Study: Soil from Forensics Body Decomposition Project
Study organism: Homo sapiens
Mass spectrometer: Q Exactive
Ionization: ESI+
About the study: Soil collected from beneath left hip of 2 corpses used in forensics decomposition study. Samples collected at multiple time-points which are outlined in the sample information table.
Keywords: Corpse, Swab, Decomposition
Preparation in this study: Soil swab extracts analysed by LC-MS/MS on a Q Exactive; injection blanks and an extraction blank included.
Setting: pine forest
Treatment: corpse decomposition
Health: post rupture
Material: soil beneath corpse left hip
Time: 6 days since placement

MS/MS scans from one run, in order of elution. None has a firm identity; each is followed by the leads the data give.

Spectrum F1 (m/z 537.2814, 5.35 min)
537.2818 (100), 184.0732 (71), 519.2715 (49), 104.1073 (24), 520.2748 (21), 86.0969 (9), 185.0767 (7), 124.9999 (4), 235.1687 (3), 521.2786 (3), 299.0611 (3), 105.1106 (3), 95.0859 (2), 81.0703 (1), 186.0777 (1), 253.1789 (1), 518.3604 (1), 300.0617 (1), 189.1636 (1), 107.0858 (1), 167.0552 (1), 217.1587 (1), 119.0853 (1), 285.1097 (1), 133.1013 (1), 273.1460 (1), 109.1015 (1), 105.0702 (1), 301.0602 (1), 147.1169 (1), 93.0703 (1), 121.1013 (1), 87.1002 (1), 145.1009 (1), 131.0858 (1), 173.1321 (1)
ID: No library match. No confident formula. Losses from the precursor: H2O to 519.2715. Small ions: 104.1073 C5H14NO+, 86.0969 C5H12N+. Often a marker: 104.1073 (choline); isomers are possible.

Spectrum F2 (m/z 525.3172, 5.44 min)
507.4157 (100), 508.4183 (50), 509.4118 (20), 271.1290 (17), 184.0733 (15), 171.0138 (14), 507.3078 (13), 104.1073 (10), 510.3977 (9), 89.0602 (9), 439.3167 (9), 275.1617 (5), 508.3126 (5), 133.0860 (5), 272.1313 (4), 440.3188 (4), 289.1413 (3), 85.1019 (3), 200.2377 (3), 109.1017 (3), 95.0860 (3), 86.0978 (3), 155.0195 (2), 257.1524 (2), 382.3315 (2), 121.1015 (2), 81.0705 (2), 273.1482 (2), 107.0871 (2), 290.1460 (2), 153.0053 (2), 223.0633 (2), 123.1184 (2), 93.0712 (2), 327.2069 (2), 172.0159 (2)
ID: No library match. No confident formula. Losses from the precursor: H2O to 507.3078. Small ions: 104.1073 C5H14NO+, 89.0602 C4H9O2+.

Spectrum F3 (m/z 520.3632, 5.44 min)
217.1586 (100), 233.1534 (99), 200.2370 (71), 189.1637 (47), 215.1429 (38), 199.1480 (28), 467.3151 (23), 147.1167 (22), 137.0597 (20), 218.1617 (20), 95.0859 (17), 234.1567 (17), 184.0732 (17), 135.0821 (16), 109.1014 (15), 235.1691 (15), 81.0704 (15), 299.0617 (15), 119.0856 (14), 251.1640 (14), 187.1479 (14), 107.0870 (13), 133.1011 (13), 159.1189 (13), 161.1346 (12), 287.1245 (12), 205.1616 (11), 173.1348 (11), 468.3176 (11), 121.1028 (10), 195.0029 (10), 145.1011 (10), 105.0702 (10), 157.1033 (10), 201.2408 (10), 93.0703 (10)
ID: Best ion formula, uncertain: C30H50NO6+.
Peaks:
  467.3151: C30H43O4+ (2 H2O + NH3 lost)
  251.1640: C15H23O3+
  235.1691: C15H23O2+
  233.1534: C15H21O2+
  217.1586: C15H21O+
  215.1429: C15H19O+
  200.2370: C13H30N+
  199.1480: C15H19+
  189.1637: C14H21+
  187.1479: C14H19+
  184.0732: C9H12O4+•
  147.1167: C11H15+
  145.1011: C11H13+
  137.0597: C8H9O2+
  133.1011: C10H13+
  119.0856: C9H11+
  109.1014: C8H13+
  105.0702: C8H9+
  95.0859: C7H11+
  93.0703: C7H9+
  81.0704: C6H9+

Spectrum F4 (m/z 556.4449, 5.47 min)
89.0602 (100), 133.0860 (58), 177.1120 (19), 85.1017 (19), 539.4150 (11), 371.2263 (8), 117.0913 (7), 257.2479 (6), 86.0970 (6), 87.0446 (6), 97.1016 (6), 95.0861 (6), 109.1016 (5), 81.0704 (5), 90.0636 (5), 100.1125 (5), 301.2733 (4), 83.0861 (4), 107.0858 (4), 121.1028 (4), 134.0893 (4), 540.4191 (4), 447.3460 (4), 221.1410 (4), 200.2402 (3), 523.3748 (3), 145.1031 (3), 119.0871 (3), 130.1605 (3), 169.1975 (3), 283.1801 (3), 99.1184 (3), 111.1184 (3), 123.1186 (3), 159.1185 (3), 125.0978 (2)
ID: [M+NH4]+ of C28H58O9; a weak lead is Octaethylene glycol monododecyl ether, CCCCCCCCCCCCOCCOCCOCCOCCOCCOCCOCCOCCO or something close to it.
Peaks:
  539.4150: C28H59O9+ (NH3 lost)
  371.2263: C16H35O9+
  301.2733: C18H37O3+
  257.2479: C16H33O2+
  177.1120: C8H17O4+
  133.0860: C6H13O3+
  117.0913: C6H13O2+
  109.1016: C8H13+
  107.0858: C8H11+
  97.1016: C7H13+
  95.0861: C7H11+
  89.0602: C4H9O2+
  87.0446: C4H7O2+
  85.1017: C6H13+
  83.0861: C6H11+
  81.0704: C6H9+
Ranked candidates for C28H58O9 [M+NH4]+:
  Octaethylene glycol monododecyl ether, CCCCCCCCCCCCOCCOCCOCCOCCOCCOCCOCCOCCO, p=0.56
  none of these, p=0.44

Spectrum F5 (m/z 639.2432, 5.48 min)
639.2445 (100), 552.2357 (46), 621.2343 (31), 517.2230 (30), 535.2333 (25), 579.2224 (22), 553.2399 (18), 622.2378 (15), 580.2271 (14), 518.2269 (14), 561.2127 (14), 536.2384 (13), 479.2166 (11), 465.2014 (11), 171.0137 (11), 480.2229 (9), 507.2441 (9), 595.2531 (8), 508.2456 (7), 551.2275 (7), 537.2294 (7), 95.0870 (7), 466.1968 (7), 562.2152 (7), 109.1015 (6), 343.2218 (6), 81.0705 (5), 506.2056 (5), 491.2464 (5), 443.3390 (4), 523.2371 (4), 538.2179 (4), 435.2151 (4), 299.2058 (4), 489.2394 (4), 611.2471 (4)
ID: Likely formula C35H34N4O8 ([M+H]+, ion C35H35N4O8+). Class: Tetrapyrroles and derivatives.
Peaks:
  639.2445: C35H35N4O8+ (precursor)
  621.2343: C35H33N4O7+ (H2O lost)
  595.2531: C34H35N4O6+ (CO2 lost)
  579.2224: C33H31N4O6+ (C2H4O2 lost)
  561.2127: C33H29N4O5+ (C2H6O3 lost)
  523.2371: C31H31N4O4+
  508.2456: C31H32N4O3+•
  507.2441: C33H33NO4+•
  466.1968: C25H28N3O6+
  171.0137: C3H7O8+
  109.1015: C8H13+
  81.0705: C6H9+

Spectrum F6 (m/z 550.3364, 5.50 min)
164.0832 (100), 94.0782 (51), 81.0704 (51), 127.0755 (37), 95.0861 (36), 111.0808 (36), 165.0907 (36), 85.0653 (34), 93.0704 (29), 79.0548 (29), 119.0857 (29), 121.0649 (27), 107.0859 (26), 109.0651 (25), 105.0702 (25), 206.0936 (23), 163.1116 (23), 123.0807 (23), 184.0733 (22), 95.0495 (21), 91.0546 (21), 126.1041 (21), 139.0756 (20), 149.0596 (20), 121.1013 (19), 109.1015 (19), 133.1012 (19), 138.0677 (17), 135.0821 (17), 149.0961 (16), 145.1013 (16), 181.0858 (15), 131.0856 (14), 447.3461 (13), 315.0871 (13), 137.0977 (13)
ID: Best ion formula, uncertain: C30H48NO8+.
Peaks:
  447.3461: C28H47O4+
  206.0936: C12H14O3+•
  184.0733: C9H12O4+•
  181.0858: C10H13O3+
  165.0907: C10H13O2+
  164.0832: C10H12O2+•
  163.1116: C11H15O+
  149.0961: C10H13O+
  149.0596: C9H9O2+
  145.1013: C11H13+
  139.0756: C8H11O2+
  138.0677: C8H10O2+•
  133.1012: C10H13+
  131.0856: C10H11+
  127.0755: C7H11O2+
  123.0807: C8H11O+
  121.1013: C9H13+
  121.0649: C8H9O+
  119.0857: C9H11+
  111.0808: C7H11O+
  109.1015: C8H13+
  109.0651: C7H9O+
  107.0859: C8H11+
  105.0702: C8H9+
  95.0861: C7H11+
  95.0495: C6H7O+
  93.0704: C7H9+
  91.0546: C7H7+
  85.0653: C5H9O+
  81.0704: C6H9+
  79.0548: C6H7+

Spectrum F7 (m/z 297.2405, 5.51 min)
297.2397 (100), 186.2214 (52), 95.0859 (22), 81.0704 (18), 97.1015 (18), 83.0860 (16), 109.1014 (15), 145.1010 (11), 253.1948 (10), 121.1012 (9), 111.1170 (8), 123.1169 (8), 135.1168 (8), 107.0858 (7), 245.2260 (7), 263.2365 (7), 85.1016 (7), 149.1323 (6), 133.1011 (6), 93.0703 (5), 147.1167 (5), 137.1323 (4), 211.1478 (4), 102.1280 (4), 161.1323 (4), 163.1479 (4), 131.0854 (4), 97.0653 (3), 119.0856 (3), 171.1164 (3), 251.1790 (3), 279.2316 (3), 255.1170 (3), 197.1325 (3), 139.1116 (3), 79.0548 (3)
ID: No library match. No confident formula. Small ions: 163.1479 C12H19+, 149.1323 C11H17+, 137.1323 C10H17+, 135.1168 C10H15+, 121.1012 C9H13+, 102.1280 C6H16N+, 97.1015 C7H13+, 97.0653 C6H9O+, 95.0859 C7H11+, 93.0703 C7H9+, 85.1016 C6H13+, 83.0860 C6H11+, 81.0704 C6H9+, 79.0548 C6H7+.

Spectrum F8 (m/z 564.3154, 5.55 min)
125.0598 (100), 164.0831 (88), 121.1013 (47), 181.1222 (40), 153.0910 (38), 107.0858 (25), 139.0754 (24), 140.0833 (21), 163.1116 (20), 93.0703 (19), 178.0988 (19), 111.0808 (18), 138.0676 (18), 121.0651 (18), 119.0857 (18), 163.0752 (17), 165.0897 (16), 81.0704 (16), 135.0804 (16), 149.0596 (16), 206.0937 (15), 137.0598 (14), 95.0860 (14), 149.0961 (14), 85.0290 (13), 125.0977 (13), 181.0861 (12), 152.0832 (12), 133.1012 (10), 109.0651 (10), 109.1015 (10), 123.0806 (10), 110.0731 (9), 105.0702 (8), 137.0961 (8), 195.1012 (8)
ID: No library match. Formula candidates: C30H46NO9+ 0.46; C28H47NNaO9+ 0.09. Small ions: 133.1012 C10H13+, 121.1013 C9H13+, 119.0857 C9H11+, 111.0808 C7H11O+, 109.1015 C8H13+, 107.0858 C8H11+, 105.0702 C8H9+, 95.0860 C7H11+, 93.0703 C7H9+, 85.0290 C4H5O2+, 81.0704 C6H9+.

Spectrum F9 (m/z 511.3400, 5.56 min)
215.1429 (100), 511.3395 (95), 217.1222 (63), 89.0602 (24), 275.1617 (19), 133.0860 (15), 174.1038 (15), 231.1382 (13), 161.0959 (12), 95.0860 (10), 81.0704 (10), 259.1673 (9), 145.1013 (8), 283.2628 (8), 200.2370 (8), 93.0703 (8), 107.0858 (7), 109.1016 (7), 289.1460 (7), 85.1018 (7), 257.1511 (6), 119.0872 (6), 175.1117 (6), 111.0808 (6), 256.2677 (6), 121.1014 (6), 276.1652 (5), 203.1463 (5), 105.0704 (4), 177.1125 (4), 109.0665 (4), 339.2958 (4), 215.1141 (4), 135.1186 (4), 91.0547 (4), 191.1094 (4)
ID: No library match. No confident formula. Small ions: 145.1013 C11H13+, 121.1014 C9H13+, 111.0808 C7H11O+, 109.1016 C8H13+, 107.0858 C8H11+, 95.0860 C7H11+, 93.0703 C7H9+, 89.0602 C4H9O2+, 85.1018 C6H13+, 81.0704 C6H9+. Often a marker: 89.0602 (polyethylene glycol unit); isomers are possible.

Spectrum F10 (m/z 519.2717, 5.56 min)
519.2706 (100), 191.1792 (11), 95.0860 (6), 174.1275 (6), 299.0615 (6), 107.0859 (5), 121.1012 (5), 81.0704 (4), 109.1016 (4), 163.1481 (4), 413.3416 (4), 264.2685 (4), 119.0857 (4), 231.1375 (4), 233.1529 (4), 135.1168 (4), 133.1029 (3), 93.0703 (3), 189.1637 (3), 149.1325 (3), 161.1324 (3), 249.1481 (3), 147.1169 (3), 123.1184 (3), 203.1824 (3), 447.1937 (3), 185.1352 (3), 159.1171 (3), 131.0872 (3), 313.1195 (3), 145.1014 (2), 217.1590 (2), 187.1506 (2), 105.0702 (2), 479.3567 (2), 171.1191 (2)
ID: Best ion formula, uncertain: C30H40NaO6+.
Peaks:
  519.2706: C30H40NaO6+ (precursor)
  313.1195: C20H18NaO2+
  249.1481: C15H21O3+
  231.1375: C15H19O2+
  217.1590: C15H21O+
  191.1792: C14H23+
  189.1637: C14H21+
  163.1481: C12H19+
  161.1324: C12H17+
  159.1171: C12H15+
  149.1325: C11H17+
  147.1169: C11H15+
  145.1014: C11H13+
  135.1168: C10H15+
  121.1012: C9H13+
  119.0857: C9H11+
  109.1016: C8H13+
  107.0859: C8H11+
  105.0702: C8H9+
  95.0860: C7H11+
  93.0703: C7H9+
  81.0704: C6H9+

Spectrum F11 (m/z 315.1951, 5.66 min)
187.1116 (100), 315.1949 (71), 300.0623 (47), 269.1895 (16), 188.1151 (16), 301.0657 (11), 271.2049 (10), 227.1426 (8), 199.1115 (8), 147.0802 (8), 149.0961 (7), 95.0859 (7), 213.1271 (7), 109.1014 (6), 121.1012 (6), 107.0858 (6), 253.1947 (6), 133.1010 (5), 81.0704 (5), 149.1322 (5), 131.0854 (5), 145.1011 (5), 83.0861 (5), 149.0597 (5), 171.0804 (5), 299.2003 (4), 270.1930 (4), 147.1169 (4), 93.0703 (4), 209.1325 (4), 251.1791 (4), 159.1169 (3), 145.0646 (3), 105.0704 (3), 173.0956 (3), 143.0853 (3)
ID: Likely CC(C)c1ccc2c(c1)C(=O)CC1C(C)(C(=O)O)CCCC21C or a close isomer (C20H26O3, [M+H]+).
Peaks:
  315.1949: C20H27O3+ (precursor)
  271.2049: C19H27O+ (CO2 lost)
  269.1895: C19H25O+ (CH2O2 lost)
  253.1947: C19H25+ (CH2O3 lost)
  227.1426: C16H19O+ (C4H8O2 lost)
  213.1271: C15H17O+
  199.1115: C14H15O+
  187.1116: C13H15O+
  171.0804: C12H11O+
  149.1322: C11H17+
  149.0961: C10H13O+
  149.0597: C9H9O2+
  147.1169: C11H15+
  147.0802: C10H11O+
  145.1011: C11H13+
  133.1010: C10H13+
  131.0854: C10H11+
  121.1012: C9H13+
  109.1014: C8H13+
  107.0858: C8H11+
  95.0859: C7H11+
  83.0861: C6H11+
  81.0704: C6H9+
Ranked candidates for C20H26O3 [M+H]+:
  CC(C)c1ccc2c(c1)C(=O)CC1C(C)(C(=O)O)CCCC21C, p=0.39
  CC(C)c1ccc2c(c1)C(=O)CC1C(C)(OC=O)CCCC21C, p=0.19
  12-Oxograndiflorenic acid, C=C1CC23CCC4C(C)(C(=O)O)CCCC4(C)C2=CC(=O)C1C3, p=0.07
  CC(C)c1cc2c(cc1O)C1(C)CCCC3(C)C(=O)OC(C2)C31, p=0.04
  none of these, p=0.31

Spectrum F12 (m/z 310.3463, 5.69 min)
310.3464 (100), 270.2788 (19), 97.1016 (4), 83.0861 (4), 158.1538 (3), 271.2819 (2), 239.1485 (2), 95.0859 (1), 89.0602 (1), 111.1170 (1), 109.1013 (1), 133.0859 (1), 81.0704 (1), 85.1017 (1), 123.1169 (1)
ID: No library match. No confident formula. Small ions: 111.1170 C8H15+, 109.1013 C8H13+, 97.1016 C7H13+, 95.0859 C7H11+, 89.0602 C4H9O2+, 85.1017 C6H13+, 83.0861 C6H11+, 81.0704 C6H9+.

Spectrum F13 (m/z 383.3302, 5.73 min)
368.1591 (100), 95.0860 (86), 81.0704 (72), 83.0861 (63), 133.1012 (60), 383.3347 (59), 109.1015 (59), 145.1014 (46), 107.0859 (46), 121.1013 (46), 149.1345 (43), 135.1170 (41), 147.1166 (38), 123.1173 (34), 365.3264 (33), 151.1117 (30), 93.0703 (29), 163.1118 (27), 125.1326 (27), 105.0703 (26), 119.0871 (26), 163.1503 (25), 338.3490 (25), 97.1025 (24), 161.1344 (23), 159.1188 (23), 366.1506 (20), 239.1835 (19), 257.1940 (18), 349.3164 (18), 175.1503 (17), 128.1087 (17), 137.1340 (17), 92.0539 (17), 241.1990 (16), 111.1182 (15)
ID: Composition C27H43O+; not identified further.
Peaks:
  383.3347: C27H43O+ (precursor)
  163.1118: C11H15O+
  151.1117: C10H15O+
  147.1166: C11H15+
  145.1014: C11H13+
  135.1170: C10H15+
  133.1012: C10H13+
  125.1326: C9H17+
  123.1173: C9H15+
  121.1013: C9H13+
  109.1015: C8H13+
  107.0859: C8H11+
  105.0703: C8H9+
  95.0860: C7H11+
  93.0703: C7H9+
  83.0861: C6H11+
  81.0704: C6H9+
Ranked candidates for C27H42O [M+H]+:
  CC(C)C(C)C=CC(C)C1CCC2C3=CC=C4CC(O)CCC4(C)C3CCC21, p=0.09
  C=C(CCC(C)C1CCC2C3CC=C4CC(O)CC=C4C3CCC12C)C(C)C, p=0.08
  CC(C)C(C)C=CC(C)C1CCC2C(C=CC3=CCCC(O)C3)=CCCC21C, p=0.07
  zymosterone, CC(C)=CCCC(C)C1CCC2C3=C(CCC21C)C1(C)CCC(=O)CC1CC3, p=0.04
  none of these, p=0.72

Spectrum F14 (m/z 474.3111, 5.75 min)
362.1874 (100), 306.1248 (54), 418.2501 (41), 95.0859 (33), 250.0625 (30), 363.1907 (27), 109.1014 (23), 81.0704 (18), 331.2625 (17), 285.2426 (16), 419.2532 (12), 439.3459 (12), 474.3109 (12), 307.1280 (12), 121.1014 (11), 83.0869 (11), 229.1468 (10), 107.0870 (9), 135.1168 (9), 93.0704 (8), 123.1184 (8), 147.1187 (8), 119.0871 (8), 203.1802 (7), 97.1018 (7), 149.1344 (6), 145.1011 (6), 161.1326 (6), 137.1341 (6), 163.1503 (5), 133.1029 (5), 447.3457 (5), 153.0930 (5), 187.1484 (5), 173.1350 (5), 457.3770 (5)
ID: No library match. Formula candidates: C30H40N3O2+ 0.13. Losses from the precursor: C4H8 to 418.2501. Small ions: 161.1326 C12H17+, 145.1011 C11H13+, 135.1168 C10H15+, 121.1014 C9H13+, 109.1014 C8H13+, 97.1018 C7H13+, 95.0859 C7H11+, 93.0704 C7H9+, 81.0704 C6H9+.

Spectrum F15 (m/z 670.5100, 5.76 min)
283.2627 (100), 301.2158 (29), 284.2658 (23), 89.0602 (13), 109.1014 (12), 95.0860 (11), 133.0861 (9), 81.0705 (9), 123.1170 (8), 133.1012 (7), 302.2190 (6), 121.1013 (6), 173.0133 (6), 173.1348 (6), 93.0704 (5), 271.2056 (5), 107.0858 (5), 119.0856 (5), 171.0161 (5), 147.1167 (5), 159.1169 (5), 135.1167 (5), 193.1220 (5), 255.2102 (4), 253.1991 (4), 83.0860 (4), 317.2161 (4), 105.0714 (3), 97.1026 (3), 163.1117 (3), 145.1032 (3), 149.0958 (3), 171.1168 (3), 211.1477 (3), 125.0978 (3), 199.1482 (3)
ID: Best ion formula, uncertain: C34H72NO11+. This spectrum alone may not be enough to confirm it.
Peaks:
  301.2158: C20H29O2+
  283.2627: C18H35O2+
  271.2056: C19H27O+
  255.2102: C19H27+
  193.1220: C12H17O2+
  159.1169: C12H15+
  147.1167: C11H15+
  135.1167: C10H15+
  133.1012: C10H13+
  133.0861: C6H13O3+
  123.1170: C9H15+
  121.1013: C9H13+
  119.0856: C9H11+
  109.1014: C8H13+
  107.0858: C8H11+
  95.0860: C7H11+
  93.0704: C7H9+
  89.0602: C4H9O2+
  81.0705: C6H9+
Ranked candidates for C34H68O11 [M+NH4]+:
  C=COCCOCCOCCOCCOCCOCCOCCOCCOCCOCCOCCCCCCCCCCCC, p=0.12
  none of these, p=0.88

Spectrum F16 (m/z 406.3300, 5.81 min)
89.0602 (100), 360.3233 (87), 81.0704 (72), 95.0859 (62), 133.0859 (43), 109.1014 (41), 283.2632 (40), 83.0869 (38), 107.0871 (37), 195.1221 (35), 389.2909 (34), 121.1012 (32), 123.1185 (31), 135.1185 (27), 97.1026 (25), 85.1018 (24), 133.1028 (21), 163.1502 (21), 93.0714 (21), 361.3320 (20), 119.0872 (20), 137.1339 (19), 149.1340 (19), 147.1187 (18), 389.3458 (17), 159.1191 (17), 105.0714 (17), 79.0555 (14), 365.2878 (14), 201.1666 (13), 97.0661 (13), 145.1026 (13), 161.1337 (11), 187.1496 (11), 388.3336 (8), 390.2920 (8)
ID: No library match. No confident formula. Small ions: 161.1337 C12H17+, 121.1012 C9H13+, 109.1014 C8H13+, 95.0859 C7H11+, 89.0602 C4H9O2+, 85.1018 C6H13+, 81.0704 C6H9+. Often a marker: 89.0602 (polyethylene glycol unit); isomers are possible.
